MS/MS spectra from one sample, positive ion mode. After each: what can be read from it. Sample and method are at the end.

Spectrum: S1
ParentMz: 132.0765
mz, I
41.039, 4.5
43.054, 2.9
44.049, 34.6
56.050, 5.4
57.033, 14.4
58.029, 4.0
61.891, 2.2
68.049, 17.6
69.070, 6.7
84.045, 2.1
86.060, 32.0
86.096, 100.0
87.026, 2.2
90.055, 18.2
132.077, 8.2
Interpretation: Composition C4H10N3O2+; not identified further. The spectrum may be mixed. Observed at 9.0 min. Collision energy 50.

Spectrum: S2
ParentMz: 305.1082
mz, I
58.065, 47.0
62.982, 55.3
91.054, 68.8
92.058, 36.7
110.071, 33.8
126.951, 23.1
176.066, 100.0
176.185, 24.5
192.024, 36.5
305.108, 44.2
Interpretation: Mass differences fit C5H7NO3 to 176.066. Fragments with one fitting formula: 110.071 C5H8N3+, 91.054 C7H7+, 58.065 C3H8N+. Observed at 9.0 min. Collision energy 50.

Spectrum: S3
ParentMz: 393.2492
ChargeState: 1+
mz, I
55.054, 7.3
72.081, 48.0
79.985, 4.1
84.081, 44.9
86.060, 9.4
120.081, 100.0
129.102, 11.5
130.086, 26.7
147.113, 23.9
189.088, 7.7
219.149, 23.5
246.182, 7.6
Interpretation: [M+H]+ of C20H32N4O4; a weak lead is valylphenylalanyllysine, CC(C)C(N)C(=O)NC(Cc1ccccc1)C(=O)NC(CCCCN)C(=O)O or something close to it. Confidence 0.69. Observed at 9.0 min. Collision energy 50.
Peak formulas, by exact mass: 55.054 = C4H7+; 72.081 = C4H10N+; 84.081 = C5H10N+; 86.060 = C4H8NO+; 120.081 = C8H10N+; 129.102 = C6H13N2O+; 130.086 = C6H12NO2+; 147.113 = C6H15N2O2+; 219.149 = C13H19N2O+; 246.182 = C11H24N3O3+
Structure candidates for C20H32N4O4 [M+H]+, most likely first: 69% valylphenylalanyllysine, CC(C)C(N)C(=O)NC(Cc1ccccc1)C(=O)NC(CCCCN)C(=O)O; 31% something else

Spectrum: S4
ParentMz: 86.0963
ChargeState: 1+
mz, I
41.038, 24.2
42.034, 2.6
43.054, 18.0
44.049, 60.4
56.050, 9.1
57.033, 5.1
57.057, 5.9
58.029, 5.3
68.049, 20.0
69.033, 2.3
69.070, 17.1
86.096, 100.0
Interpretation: Ion C5H12N+, likely [M+H]+ of C5H11N; structure open. Confidence 0.72. Observed at 9.0 min. Collision energy 50.
Peak formulas, by exact mass: 41.038 = C3H5+ loss of C2H7N; 42.034 = C2H4N+ loss of C3H8; 43.054 = C3H7+ loss of C2H5N; 44.049 = C2H6N+ loss of C3H6; 56.050 = C3H6N+ loss of C2H6; 69.070 = C5H9+ loss of NH3; 86.096 = precursor
Structure candidates for C5H11N [M+H]+, most likely first: 13% pentan-2-imine, CCCC(C)=N; 3% 2-methylbutan-1-imine, CCC(C)C=N; 84% something else

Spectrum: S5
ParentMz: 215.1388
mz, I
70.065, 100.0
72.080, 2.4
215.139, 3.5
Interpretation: Likely H-Pro-Val-OH, CC(C)C(NC(=O)C1CCCN1)C(=O)O or a close isomer (C10H18N2O3, [M+H]+). Confidence 0.78. Observed at 9.0 min. Collision energy 50.
Peak formulas, by exact mass: 70.065 = C4H8N+; 215.139 = precursor
Structure candidates for C10H18N2O3 [M+H]+, most likely first: 78% H-Pro-Val-OH, CC(C)C(NC(=O)C1CCCN1)C(=O)O; 22% something else

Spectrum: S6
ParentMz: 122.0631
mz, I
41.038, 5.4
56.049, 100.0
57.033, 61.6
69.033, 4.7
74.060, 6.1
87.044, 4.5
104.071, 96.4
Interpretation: Tentative composition C4H12NOS+. Another ion of the same compound would help confirm this. Confidence 0.89. The spectrum may be mixed. Observed at 9.0 min. Collision energy 50.
Peak formulas, by exact mass: 41.038 = C3H5+ loss of CH7NOS; 56.049 = C3H6N+ loss of CH6OS; 57.033 = C3H5O+ loss of CH7NS; 74.060 = C3H8NO+ loss of CH4S

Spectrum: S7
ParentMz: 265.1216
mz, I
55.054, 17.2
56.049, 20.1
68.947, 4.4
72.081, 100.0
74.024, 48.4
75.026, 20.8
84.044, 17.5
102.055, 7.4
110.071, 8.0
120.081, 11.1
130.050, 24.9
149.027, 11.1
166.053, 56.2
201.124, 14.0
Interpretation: [M+H]+ of C10H20N2O4S; a weak lead is CC(C)C(N)C(=O)NC(CC[S+](C)[O-])C(=O)O or something close to it. Confidence 0.65. Observed at 9.0 min. Collision energy 50.
Peak formulas, by exact mass: 55.054 = C4H7+; 56.049 = C3H6N+; 72.081 = C4H10N+; 74.024 = C2H4NO2+; 84.044 = C4H6NO+; 102.055 = C4H8NO2+; 120.081 = C8H10N+; 130.050 = C5H8NO3+; 149.027 = C5H9O3S+; 166.053 = C5H12NO3S+ loss of C5H9NO; 201.124 = C9H17N2O3+ loss of CH4OS
Structure candidates for C10H20N2O4S [M+H]+, most likely first: 65% CC(C)C(N)C(=O)NC(CC[S+](C)[O-])C(=O)O; 35% something else

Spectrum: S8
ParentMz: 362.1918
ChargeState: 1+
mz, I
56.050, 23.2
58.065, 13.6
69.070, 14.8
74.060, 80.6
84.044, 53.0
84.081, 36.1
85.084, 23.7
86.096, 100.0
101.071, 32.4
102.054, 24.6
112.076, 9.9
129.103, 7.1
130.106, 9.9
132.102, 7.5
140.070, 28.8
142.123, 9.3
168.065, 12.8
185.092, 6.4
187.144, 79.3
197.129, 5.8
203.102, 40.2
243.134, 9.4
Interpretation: [M+H]+ of C15H27N3O7; a weak lead is Thr-Glu-Ile, CCC(C)C(NC(=O)C(CCC(=O)O)NC(=O)C(N)C(C)O)C(=O)O or something close to it. Confidence 0.51. Observed at 9.0 min. Collision energy 50.
Peak formulas, by exact mass: 56.050 = C3H6N+; 58.065 = C3H8N+; 69.070 = C5H9+; 74.060 = C3H8NO+; 84.044 = C4H6NO+; 84.081 = C5H10N+; 86.096 = C5H12N+; 101.071 = C4H9N2O+; 102.054 = C4H8NO2+; 112.076 = C6H10NO+; 129.103 = C6H13N2O+; 132.102 = C6H14NO2+; 140.070 = C7H10NO2+; 142.123 = C8H16NO+; 168.065 = C8H10NO3+; 185.092 = C8H13N2O3+; 187.144 = C9H19N2O2+; 197.129 = C10H17N2O2+; 203.102 = C8H15N2O4+; 243.134 = C11H19N2O4+
Structure candidates for C15H27N3O7 [M+H]+, most likely first: 17% Thr-Glu-Ile, CCC(C)C(NC(=O)C(CCC(=O)O)NC(=O)C(N)C(C)O)C(=O)O; 3% Thr-Ile-Glu, CCC(C)C(NC(=O)C(N)C(C)O)C(=O)NC(CCC(=O)O)C(=O)O; 80% something else

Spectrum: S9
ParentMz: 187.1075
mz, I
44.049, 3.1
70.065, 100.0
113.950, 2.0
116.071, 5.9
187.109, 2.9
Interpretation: [M+H]+ of C8H14N2O3; a weak lead is Alanyl-proline, CC(N)C(=O)N1CCCC1C(=O)O or something close to it. Class: Carboxylic acids and derivatives. Confidence 0.62. Observed at 9.0 min. Collision energy 50.
Peak formulas, by exact mass: 70.065 = C4H8N+; 116.071 = C5H10NO2+ loss of C3H5NO; 187.109 = precursor
Structure candidates for C8H14N2O3 [M+H]+, most likely first: 62% Alanyl-proline, CC(N)C(=O)N1CCCC1C(=O)O; 38% something else

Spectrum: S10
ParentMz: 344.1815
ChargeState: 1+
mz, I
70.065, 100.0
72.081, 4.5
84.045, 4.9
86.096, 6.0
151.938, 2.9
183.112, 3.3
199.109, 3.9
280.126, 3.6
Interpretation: [M+H]+ of C15H25N3O6; a weak lead is Pro-Glu-Val, CC(C)C(NC(=O)C(CCC(=O)O)NC(=O)C1CCCN1)C(=O)O or something close to it. Confidence 0.53. Observed at 9.0 min. Collision energy 50.
Peak formulas, by exact mass: 70.065 = C4H8N+; 72.081 = C4H10N+; 84.045 = C4H6NO+; 86.096 = C5H12N+
Structure candidates for C15H25N3O6 [M+H]+, most likely first: 44% Pro-Glu-Val, CC(C)C(NC(=O)C(CCC(=O)O)NC(=O)C1CCCN1)C(=O)O; 56% something else

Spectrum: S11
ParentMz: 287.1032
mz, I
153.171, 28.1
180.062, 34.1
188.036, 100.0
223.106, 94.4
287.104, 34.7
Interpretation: Composition C10H20N2NaO4S+; not identified further. A better scan would help confirm this. Observed at 9.0 min. Collision energy 50.

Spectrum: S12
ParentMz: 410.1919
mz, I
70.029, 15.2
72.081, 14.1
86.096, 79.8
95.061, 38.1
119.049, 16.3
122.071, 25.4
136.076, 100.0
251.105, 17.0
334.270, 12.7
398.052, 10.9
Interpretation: [M+H]+ of C19H27N3O7; a weak lead is Tyr-Leu-Asp, CC(C)CC(NC(=O)C(N)Cc1ccc(O)cc1)C(=O)NC(CC(=O)O)C(=O)O or something close to it. Confidence 0.51. Observed at 9.0 min. Collision energy 50.
Peak formulas, by exact mass: 70.029 = C3H4NO+; 72.081 = C4H10N+; 86.096 = C5H12N+; 95.061 = C5H7N2+; 119.049 = C8H7O+; 122.071 = C6H8N3+; 136.076 = C8H10NO+

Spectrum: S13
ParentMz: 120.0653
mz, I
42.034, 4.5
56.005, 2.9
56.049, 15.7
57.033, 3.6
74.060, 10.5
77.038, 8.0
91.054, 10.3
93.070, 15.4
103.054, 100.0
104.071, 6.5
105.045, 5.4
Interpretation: Composition C4H10NO3+; not identified further. The spectrum may be mixed. Observed at 9.0 min. Collision energy 50.

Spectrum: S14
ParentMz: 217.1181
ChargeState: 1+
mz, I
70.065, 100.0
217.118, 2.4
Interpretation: Ion C9H17N2O4+, likely [M+H]+ of C9H16N2O4; structure open. A better scan would help confirm this. Confidence 0.93. Observed at 9.0 min. Collision energy 50.
Peak formulas, by exact mass: 70.065 = C4H8N+; 217.118 = precursor
Structure candidates for C9H16N2O4 [M+H]+, most likely first: 40% prolylthreonine, CC(O)C(NC(=O)C1CCCN1)C(=O)O; 60% something else

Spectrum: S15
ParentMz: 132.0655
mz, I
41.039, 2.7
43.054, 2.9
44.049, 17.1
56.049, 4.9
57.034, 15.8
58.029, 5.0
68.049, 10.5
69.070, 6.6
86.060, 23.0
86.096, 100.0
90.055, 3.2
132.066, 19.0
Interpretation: Composition C5H10NO3+; not identified further. Much of the strong signal is not assigned to this ion. The spectrum may be mixed. Observed at 9.0 min. Collision energy 50.

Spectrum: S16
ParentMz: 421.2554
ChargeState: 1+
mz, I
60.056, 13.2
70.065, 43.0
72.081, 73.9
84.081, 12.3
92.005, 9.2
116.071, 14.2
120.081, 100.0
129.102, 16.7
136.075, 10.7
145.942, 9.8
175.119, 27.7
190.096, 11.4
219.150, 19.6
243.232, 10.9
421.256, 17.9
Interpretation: [M+H]+ of C20H32N6O4; a weak lead is Val-Phe-Arg, CC(C)C(N)C(=O)NC(Cc1ccccc1)C(=O)NC(CCCN=C(N)N)C(=O)O or something close to it. Confidence 0.68. Observed at 9.0 min. Collision energy 50.
Peak formulas, by exact mass: 70.065 = C4H8N+; 72.081 = C4H10N+; 84.081 = C5H10N+; 116.071 = C5H10NO2+; 120.081 = C8H10N+; 129.102 = C6H13N2O+; 136.075 = C8H10NO+; 175.119 = C6H15N4O2+; 219.150 = C13H19N2O+; 421.256 = precursor
Structure candidates for C20H32N6O4 [M+H]+, most likely first: 68% Val-Phe-Arg, CC(C)C(N)C(=O)NC(Cc1ccccc1)C(=O)NC(CCCN=C(N)N)C(=O)O; 32% something else

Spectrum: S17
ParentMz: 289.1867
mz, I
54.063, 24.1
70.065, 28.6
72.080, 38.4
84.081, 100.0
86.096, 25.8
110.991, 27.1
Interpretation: Tentative composition C12H25N4O4+. Class: Carboxylic acids and derivatives. Confidence 0.51. Observed at 9.0 min. Collision energy 50.
Peak formulas, by exact mass: 70.065 = C4H8N+; 72.080 = C4H10N+; 84.081 = C5H10N+; 86.096 = C5H12N+
Structure candidates for C12H24N4O4 [M+H]+, most likely first: 14% Lys-Ala-Ala, CC(NC(=O)C(C)NC(=O)C(N)CCCCN)C(=O)O; 86% something else

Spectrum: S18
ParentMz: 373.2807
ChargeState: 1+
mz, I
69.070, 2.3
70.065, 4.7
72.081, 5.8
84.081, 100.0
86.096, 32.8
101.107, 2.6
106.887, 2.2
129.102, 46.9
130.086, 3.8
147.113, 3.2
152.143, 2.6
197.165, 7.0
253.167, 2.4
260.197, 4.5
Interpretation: [M+H]+ of C18H36N4O4; a weak lead is Leu-Lys-Leu, CC(C)CC(N)C(=O)NC(CCCCN)C(=O)NC(CC(C)C)C(=O)O or something close to it. Confidence 0.53. Observed at 9.0 min. Collision energy 50.
Peak formulas, by exact mass: 70.065 = C4H8N+; 72.081 = C4H10N+; 84.081 = C5H10N+; 86.096 = C5H12N+; 129.102 = C6H13N2O+; 197.165 = C11H21N2O+; 260.197 = C12H26N3O3+

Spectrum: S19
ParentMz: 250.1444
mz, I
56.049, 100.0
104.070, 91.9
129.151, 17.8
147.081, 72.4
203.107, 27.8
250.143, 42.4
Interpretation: Fragments with one fitting formula: 104.070 C4H10NO2+, 56.049 C3H6N+. Observed at 9.0 min. Collision energy 50.

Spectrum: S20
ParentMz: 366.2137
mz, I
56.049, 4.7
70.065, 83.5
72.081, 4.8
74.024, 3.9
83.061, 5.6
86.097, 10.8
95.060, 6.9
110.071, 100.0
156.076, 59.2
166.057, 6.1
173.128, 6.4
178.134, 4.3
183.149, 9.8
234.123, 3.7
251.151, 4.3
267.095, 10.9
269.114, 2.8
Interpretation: [M+H]+ of C17H27N5O4; a weak lead is CCC(C)C(NC(=O)C1CCCN1)C(=O)NC(Cc1cnc[nH]1)C(=O)O or something close to it. Confidence 0.51. Observed at 9.1 min. Collision energy 50.
Peak formulas, by exact mass: 56.049 = C3H6N+; 70.065 = C4H8N+; 72.081 = C4H10N+; 83.061 = C4H7N2+; 86.097 = C5H12N+; 95.060 = C5H7N2+; 110.071 = C5H8N3+; 156.076 = C6H10N3O2+; 173.128 = C8H17N2O2+; 178.134 = C10H16N3+; 183.149 = C10H19N2O+; 251.151 = C12H19N4O2+
Structure candidates for C17H27N5O4 [M+H]+, most likely first: 18% CCC(C)C(NC(=O)C1CCCN1)C(=O)NC(Cc1cnc[nH]1)C(=O)O; 8% CC(C)CC(NC(=O)C1CCCN1)C(=O)NC(Cc1cnc[nH]1)C(=O)O; 74% something else

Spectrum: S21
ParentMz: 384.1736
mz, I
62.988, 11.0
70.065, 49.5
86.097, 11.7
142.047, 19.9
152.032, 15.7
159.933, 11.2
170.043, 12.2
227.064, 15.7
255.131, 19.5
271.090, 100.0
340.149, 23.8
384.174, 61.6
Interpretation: [M+Na]+ of C15H27N3O7; a weak lead is Thr-Ile-Glu, CCC(C)C(NC(=O)C(N)C(C)O)C(=O)NC(CCC(=O)O)C(=O)O or something close to it. Confidence 0.50. Observed at 9.1 min. Collision energy 50.
Peak formulas, by exact mass: 70.065 = C4H8N+; 86.097 = C5H12N+; 142.047 = C4H9NNaO3+; 152.032 = C5H7NNaO3+; 170.043 = C5H9NNaO4+; 227.064 = C7H12N2NaO5+; 255.131 = C10H20N2NaO4+; 271.090 = C9H16N2NaO6+; 384.174 = precursor

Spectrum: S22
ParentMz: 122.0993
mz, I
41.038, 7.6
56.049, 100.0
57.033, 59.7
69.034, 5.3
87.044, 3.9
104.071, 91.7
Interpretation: No annotation. The spectrum may be mixed. Observed at 9.1 min. Collision energy 50.

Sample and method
Sample origin: Escherichia coli
Instrument: Thermo Orbitrap Exploris 240
Strain: clinical isolate
Dose: 4x MIC
Material: culture supernatant
Time: 4 h
Data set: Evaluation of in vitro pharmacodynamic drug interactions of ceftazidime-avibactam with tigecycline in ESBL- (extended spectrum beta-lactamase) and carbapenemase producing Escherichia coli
